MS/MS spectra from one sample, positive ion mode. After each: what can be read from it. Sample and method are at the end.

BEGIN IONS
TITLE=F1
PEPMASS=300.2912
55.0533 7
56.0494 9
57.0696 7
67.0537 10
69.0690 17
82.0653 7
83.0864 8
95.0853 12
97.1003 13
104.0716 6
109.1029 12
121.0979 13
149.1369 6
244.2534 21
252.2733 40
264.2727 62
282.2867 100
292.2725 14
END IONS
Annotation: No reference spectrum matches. No confident formula. Mass differences fit 2 H2O to 264.2727. Low-mass fragments fit 104.0716 C4H10NO2+, 97.1003 C7H13+, 83.0864 C6H11+, 82.0653 C5H8N+, 69.0690 C5H9+, 57.0696 C4H9+, 56.0494 C3H6N+, 55.0533 C4H7+. Retention 0.9 min.

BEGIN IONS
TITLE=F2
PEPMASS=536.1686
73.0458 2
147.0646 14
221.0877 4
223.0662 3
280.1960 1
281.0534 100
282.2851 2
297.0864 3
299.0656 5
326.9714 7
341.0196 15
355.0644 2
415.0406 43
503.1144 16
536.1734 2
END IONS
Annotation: Reads as siloxane background ion. Retention 0.9 min.

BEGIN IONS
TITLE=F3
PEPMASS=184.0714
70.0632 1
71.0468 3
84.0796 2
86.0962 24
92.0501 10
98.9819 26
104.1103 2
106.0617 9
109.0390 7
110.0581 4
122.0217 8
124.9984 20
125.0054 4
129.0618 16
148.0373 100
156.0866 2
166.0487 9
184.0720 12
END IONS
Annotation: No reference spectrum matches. No confident formula. Mass differences fit C3H9N to 124.9984, H3PO4 to 86.0962. Low-mass fragments fit 86.0962 C5H12N+. Retention 0.9 min.

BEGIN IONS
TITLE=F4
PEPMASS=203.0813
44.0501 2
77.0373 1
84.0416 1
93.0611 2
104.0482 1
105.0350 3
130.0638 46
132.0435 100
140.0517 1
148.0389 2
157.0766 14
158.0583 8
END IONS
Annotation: Likely formula C11H10N2O2 ([M+H]+, ion C11H11N2O2+). Retention 0.9 min.
Annotated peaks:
158.0583 C10H8NO+
157.0766 C10H9N2+
132.0435 C8H6NO+
130.0638 C9H8N+
Ranked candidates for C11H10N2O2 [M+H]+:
Vasicinone, O=c1c2ccccc2nc2n1CCC2O: 0.26
O=C1c2ccccc2N2CC3NC3C12O: 0.03
other: 0.71

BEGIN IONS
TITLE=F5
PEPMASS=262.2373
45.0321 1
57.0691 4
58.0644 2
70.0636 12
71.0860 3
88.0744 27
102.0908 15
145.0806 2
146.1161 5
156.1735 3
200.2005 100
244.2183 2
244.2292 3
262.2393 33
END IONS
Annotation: [M+H]+ of C14H31NO3, probably 2-[2-(2-hydroxyethoxy)ethyl-octylamino]ethanol, CCCCCCCCN(CCO)CCOCCO. Class: Organonitrogen compounds. Retention 0.9 min.
Annotated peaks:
200.2005 C12H26NO+ from *CCN(CCO)CCCCCCCC
146.1161 C7H16NO2+
102.0908 C5H12NO+
88.0744 C4H10NO+
70.0636 C4H8N+
Ranked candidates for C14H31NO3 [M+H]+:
2-[2-(2-hydroxyethoxy)ethyl-octylamino]ethanol, CCCCCCCCN(CCO)CCOCCO: 0.70
other: 0.30

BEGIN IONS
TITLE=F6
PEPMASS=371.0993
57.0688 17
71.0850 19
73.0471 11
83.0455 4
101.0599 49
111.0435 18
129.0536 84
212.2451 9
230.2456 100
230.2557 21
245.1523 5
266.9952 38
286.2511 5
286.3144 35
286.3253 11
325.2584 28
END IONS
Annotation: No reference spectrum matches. No confident formula. Low-mass fragments fit 71.0850 C5H11+, 57.0688 C4H9+. Retention 0.9 min.

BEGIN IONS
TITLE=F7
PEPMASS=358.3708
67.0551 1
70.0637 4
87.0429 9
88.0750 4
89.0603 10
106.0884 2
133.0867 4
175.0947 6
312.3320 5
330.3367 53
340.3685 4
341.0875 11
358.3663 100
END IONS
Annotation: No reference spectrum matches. No confident formula. Low-mass fragments fit 89.0603 C4H9O2+, 88.0750 C4H10NO+, 87.0429 C4H7O2+, 70.0637 C4H8N+. Retention 1.0 min.

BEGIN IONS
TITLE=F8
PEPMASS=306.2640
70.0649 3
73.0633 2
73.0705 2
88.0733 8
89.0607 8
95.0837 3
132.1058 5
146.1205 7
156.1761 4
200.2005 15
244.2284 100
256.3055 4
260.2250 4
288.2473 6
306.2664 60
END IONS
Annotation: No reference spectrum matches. Formula candidates: C16H36NO4+ (62% of fragment height). Low-mass fragments fit 89.0607 C4H9O2+, 88.0733 C4H10NO+. Retention 1.0 min.

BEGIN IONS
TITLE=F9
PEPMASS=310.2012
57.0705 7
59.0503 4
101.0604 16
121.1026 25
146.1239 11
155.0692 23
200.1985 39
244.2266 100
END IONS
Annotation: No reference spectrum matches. Formula candidates: C14H32NO4S+ (78% of fragment height). Low-mass fragments fit 57.0705 C4H9+. Retention 1.0 min.

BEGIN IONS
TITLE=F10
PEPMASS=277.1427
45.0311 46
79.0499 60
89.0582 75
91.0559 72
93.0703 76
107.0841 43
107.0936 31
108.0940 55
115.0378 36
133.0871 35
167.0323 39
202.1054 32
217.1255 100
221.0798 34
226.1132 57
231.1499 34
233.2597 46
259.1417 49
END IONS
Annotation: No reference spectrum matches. No confident formula. Mass differences fit C4H8 to 221.0798. Low-mass fragments fit 93.0703 C7H9+, 89.0582 C4H9O2+. Retention 1.0 min.

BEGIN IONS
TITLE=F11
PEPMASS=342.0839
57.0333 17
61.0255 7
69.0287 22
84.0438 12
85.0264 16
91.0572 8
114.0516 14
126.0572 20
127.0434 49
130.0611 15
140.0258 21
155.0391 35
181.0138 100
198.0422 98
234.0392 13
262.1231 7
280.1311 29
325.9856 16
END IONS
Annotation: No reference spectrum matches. No confident formula. Low-mass fragments fit 57.0333 C3H5O+. Retention 1.0 min.

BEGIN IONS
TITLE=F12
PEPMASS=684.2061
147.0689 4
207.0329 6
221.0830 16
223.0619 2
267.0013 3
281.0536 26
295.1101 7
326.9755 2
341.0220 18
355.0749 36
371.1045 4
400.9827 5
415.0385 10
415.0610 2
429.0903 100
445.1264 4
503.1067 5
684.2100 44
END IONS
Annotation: Reads as siloxane background ion. Retention 1.0 min.

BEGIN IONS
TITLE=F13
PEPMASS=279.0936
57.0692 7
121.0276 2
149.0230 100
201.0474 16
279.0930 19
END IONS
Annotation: Ion formula C18H16OP+; adduct and structure open. Some main peaks are unassigned, so the spectrum may be mixed. Retention 1.0 min.

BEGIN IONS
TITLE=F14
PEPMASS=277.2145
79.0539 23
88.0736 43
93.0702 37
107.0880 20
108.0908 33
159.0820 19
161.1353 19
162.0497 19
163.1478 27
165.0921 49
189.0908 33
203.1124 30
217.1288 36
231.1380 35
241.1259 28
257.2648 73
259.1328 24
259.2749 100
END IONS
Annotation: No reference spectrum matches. No confident formula. Low-mass fragments fit 163.1478 C12H19+, 93.0702 C7H9+. Retention 1.0 min.

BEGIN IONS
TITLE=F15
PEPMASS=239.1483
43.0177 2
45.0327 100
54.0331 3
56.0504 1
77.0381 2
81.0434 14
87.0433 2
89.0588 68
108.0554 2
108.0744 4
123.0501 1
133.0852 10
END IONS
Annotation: Tentatively pentaethylene glycol, OCCOCCOCCOCCOCCO (C10H22O6, [M+H]+). Retention 1.0 min.
Annotated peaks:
133.0852 C6H13O3+
89.0588 C4H9O2+
45.0327 C2H5O+
Ranked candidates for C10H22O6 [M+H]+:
pentaethylene glycol, OCCOCCOCCOCCOCCO: 0.65
other: 0.35

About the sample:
Preparation in this study: UPLC-QTOF-MS of vinegar, positive mode.
Study design: Metabolites in vinegar were profiled by UPLC-QTOF-MS.
Sample: run type: pooled QC; method: positive mode UPLC-QTOF
Project: Analysis of metabolites in vinegar using UPLC-Qtof-MS
